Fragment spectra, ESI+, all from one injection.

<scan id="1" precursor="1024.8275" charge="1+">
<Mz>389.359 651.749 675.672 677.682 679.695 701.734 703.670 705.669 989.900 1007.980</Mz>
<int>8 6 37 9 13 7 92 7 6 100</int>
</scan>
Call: Tentative composition C67H110NO6+. A better scan would help confirm this. RT 70.0 min.

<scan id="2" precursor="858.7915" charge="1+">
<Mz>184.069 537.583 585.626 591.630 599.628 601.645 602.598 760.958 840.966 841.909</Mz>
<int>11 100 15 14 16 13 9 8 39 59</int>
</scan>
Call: Tentative composition C55H104NO5+. RT 70.2 min.

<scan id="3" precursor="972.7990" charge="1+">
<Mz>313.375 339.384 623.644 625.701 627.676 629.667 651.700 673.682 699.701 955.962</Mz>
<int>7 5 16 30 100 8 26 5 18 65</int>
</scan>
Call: Tentative composition C63H106NO6+. RT 70.0 min.
Peak assignments: 699.701 = C48H91O2+; 673.682 = C46H89O2+; 651.700 = C44H91O2+; 627.676 = C45H87+

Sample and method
Organism or sample type: Mus musculus; MERS coronavirus
Acquired on: LTQ Orbitrap Velos
Sample metadata: dose: 5x10^6 pfu; strain: C57BL/6J-hDPP4; material: lung; time: day 7; method: lipidomics LC-MS/MS positive mode, LTQ Orbitrap Velos, HSS T3; treatment: icMERS-CoV MA1 infection, 5x10^6 pfu
Study: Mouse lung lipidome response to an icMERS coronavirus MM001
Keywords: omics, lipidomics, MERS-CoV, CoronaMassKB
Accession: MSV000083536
